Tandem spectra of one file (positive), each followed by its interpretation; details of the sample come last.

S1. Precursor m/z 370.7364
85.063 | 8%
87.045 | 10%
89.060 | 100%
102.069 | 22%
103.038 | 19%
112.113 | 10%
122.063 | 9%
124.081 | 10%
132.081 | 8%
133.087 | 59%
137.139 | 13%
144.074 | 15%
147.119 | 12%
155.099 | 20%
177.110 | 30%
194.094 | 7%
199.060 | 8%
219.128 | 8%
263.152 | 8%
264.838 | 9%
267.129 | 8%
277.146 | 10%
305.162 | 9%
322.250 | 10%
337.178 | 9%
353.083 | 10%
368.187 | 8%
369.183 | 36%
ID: Small ions: 132.081 C9H10N+, 89.060 C4H9O2+. Possible markers: 89.060 (polyethylene glycol unit). Eluted at 139 s.

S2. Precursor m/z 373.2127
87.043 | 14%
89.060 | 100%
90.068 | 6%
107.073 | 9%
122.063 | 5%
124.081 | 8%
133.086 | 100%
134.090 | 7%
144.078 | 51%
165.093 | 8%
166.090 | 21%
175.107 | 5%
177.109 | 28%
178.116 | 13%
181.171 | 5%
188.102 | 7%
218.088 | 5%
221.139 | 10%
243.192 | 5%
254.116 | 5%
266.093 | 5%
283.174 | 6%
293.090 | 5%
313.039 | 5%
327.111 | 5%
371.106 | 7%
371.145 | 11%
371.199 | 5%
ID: Reads as magnesium adduct ion (MgC11H33N4O8+). Estimated probability 0.58. Eluted at 140 s.

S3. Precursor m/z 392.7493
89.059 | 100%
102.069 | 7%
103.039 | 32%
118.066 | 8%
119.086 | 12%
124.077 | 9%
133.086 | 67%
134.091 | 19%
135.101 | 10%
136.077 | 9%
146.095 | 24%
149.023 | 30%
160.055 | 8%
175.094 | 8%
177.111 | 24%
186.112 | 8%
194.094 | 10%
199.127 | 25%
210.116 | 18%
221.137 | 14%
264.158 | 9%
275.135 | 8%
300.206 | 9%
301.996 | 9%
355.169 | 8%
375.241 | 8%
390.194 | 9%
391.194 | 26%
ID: Small ions: 133.086 C6H13O3+, 119.086 C9H11+, 103.039 C4H7O3+. Possible markers: 133.086 (polyethylene glycol unit). Eluted at 143 s.

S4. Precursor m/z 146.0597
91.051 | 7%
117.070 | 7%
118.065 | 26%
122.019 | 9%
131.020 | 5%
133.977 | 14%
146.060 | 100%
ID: Composition C9H8NO+; not identified further. Eluted at 144 s.

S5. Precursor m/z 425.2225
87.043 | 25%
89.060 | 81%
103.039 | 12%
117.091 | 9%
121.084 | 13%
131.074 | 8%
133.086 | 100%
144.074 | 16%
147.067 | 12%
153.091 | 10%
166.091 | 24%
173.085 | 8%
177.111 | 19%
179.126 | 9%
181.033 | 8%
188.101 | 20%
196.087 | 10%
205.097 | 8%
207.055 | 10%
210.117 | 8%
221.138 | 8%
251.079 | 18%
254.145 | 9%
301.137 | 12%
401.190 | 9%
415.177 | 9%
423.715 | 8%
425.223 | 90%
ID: Small ions: 153.091 C9H13O2+, 133.086 C6H13O3+, 117.091 C6H13O2+, 103.039 C4H7O3+, 89.060 C4H9O2+. Possible markers: 133.086 (polyethylene glycol unit), 89.060 (polyethylene glycol unit). Eluted at 145 s.

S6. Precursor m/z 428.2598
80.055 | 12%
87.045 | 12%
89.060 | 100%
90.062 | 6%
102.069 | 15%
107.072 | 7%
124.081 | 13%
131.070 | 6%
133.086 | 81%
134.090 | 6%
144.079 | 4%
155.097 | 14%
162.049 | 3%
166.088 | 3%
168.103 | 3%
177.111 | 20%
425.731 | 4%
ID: Small ions: 133.086 C6H13O3+, 89.060 C4H9O2+. Possible markers: 133.086 (polyethylene glycol unit), 89.060 (polyethylene glycol unit). Eluted at 146 s.

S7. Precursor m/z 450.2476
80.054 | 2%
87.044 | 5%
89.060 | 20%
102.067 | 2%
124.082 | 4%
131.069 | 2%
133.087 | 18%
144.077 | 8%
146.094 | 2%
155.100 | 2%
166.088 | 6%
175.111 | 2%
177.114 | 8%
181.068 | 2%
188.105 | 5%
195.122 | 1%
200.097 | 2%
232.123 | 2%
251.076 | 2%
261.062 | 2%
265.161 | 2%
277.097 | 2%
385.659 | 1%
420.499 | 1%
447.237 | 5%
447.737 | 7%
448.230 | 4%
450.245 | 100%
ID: Ion formula probably C22H37NNaO7+. Another ion of the same compound would help confirm this. Estimated probability 0.82. Eluted at 147 s.
Peak assignments: 450.245 C22H37NNaO7+ precursor | 188.105 C10H15NNaO+ | 175.111 C12H15O+ | 146.094 C8H13NNa+ | 133.087 C6H13O3+ | 89.060 C4H9O2+ | 87.044 C4H7O2+

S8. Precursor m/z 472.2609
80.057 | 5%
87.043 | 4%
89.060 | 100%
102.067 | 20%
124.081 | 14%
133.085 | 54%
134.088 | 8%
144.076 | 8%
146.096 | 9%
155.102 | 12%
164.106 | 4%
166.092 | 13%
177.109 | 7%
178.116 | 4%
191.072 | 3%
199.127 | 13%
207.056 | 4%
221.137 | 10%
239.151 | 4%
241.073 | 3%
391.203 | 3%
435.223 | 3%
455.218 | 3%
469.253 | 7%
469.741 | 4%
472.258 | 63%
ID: Small ions: 146.096 C10H12N+, 144.076 C5H10N3O2+, 89.060 C4H9O2+. Possible markers: 89.060 (polyethylene glycol unit). Eluted at 150 s.

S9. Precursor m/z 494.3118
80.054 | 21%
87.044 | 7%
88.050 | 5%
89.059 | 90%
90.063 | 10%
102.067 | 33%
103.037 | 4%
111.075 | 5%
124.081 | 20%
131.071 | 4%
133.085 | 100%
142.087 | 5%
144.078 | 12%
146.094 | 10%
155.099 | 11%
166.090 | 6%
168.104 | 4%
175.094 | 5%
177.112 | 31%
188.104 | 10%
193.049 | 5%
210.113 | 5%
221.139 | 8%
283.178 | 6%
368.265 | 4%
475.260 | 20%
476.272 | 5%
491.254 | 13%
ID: Small ions: 89.059 C4H9O2+, 87.044 C4H7O2+. Possible markers: 89.059 (polyethylene glycol unit). Tentative formulas, best first: C27H44NO7+, score 0.13. Eluted at 151 s.

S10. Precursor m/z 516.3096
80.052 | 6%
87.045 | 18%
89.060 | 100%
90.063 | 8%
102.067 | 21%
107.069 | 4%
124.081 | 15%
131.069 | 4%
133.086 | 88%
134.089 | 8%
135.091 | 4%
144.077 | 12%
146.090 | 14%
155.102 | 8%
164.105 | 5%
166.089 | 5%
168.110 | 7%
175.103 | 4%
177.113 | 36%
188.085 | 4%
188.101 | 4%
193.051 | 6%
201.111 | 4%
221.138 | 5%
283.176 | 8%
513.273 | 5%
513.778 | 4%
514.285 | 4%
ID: Small ions: 133.086 C6H13O3+, 89.060 C4H9O2+. Possible markers: 133.086 (polyethylene glycol unit), 89.060 (polyethylene glycol unit). Eluted at 152 s.

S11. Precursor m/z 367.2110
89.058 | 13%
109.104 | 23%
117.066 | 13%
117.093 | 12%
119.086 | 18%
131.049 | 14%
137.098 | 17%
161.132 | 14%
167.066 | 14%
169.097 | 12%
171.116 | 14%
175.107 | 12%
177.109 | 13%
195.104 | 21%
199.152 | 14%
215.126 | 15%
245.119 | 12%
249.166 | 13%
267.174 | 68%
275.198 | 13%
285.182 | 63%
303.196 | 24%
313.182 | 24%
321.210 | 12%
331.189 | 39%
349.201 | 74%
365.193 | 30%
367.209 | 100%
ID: Likely formula C20H30O6 ([M+H]+, ion C20H31O6+). Eluted at 154 s.

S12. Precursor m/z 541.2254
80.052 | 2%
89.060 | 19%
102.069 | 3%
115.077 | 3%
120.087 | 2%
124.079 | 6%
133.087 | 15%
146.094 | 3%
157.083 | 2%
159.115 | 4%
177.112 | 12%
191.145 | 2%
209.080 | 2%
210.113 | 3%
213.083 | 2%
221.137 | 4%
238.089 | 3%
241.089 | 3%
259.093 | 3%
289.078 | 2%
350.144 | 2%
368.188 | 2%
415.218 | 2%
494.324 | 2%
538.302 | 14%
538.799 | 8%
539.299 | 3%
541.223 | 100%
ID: Small ions: 89.060 C4H9O2+. Possible markers: 89.060 (polyethylene glycol unit). Eluted at 155 s.

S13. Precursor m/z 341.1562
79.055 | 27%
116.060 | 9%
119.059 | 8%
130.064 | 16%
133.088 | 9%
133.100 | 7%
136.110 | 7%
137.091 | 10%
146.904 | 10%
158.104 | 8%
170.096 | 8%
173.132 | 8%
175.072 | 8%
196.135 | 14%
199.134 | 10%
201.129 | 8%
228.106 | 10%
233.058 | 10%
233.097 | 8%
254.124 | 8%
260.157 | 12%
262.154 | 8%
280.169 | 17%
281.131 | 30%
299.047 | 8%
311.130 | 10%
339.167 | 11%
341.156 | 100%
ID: Small ions: 173.132 C13H17+. Eluted at 159 s.

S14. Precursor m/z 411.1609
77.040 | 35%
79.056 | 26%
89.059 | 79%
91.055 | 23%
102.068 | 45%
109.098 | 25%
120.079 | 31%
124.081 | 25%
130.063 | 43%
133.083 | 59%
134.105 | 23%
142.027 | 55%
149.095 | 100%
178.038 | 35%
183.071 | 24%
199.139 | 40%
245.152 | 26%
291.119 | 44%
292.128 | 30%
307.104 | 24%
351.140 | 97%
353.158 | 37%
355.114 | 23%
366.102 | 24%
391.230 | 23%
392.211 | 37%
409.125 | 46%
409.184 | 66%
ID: Neutral losses: C2H7N to 366.102, C2H4O2 to 351.140. Eluted at 161 s.

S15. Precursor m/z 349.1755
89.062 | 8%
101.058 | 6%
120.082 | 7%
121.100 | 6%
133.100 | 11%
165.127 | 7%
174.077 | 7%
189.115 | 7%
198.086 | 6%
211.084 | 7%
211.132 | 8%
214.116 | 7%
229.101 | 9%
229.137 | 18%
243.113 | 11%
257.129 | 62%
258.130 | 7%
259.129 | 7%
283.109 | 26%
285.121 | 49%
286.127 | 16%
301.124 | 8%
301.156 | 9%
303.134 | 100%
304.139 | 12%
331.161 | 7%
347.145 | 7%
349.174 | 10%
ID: Neutral losses: C2H6O to 303.134. Eluted at 162 s.

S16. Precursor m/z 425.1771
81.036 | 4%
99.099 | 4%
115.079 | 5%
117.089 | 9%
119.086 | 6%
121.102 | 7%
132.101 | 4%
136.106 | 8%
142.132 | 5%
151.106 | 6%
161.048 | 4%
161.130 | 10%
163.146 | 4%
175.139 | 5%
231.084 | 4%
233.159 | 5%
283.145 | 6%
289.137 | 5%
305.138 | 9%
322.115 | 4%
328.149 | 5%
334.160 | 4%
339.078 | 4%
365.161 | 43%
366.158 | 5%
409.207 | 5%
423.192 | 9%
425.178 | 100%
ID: Small ions: 121.102 C9H13+, 119.086 C9H11+. Eluted at 165 s.

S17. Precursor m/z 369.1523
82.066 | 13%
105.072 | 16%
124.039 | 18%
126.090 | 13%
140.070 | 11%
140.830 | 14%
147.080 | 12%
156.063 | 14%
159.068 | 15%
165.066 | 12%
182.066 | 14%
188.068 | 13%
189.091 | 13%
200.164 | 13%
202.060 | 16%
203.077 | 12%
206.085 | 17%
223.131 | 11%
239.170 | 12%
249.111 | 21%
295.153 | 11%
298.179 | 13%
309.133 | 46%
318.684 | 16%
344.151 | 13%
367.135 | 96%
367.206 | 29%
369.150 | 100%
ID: Neutral losses: C2H2O3 to 295.153. Small ions: 124.039 C6H6NO2+. Eluted at 167 s.

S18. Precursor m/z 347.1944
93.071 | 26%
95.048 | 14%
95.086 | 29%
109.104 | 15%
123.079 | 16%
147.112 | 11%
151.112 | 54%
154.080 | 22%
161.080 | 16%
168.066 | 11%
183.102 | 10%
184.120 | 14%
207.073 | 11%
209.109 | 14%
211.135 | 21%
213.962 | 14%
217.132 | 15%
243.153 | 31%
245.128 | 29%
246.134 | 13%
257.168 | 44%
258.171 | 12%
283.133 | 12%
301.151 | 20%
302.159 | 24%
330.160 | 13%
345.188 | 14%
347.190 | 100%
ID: Small ions: 168.066 C8H10NO3+, 151.112 C10H15O+, 95.086 C7H11+. Eluted at 168 s.

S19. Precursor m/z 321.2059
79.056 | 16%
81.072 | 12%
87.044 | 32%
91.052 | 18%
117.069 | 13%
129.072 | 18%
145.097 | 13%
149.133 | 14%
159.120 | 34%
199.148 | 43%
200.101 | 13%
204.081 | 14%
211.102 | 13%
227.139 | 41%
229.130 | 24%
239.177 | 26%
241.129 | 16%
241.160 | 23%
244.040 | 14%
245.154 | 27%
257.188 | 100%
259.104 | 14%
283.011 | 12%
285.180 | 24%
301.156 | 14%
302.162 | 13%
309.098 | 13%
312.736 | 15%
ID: Ion formula probably C19H29O4+. Much of the strong signal is not assigned to this ion. Eluted at 169 s.

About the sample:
Species: Homo sapiens
Mass spectrometer: maXis
Preparation in this study: Fecal extracts analysed by untargeted LC-MS/MS on a Bruker maXis qTOF mass spectrometer.
Study design: Fecal samples from American Gut participants were profiled by untargeted LC-MS/MS to demonstrate feature-based molecular networking. Participants are grouped by how many types of plants they eat per week, and other lifestyle factors are recorded.
Plant types per week: fewer than 5
Material: feces
Method: maXis qTOF LC-MS/MS
Study: Feature-Based Molecular Networking Workshop - American Gut subset with metadata for plant consumption
Tags: AMG, workshop, feature-based molecular networking
Repository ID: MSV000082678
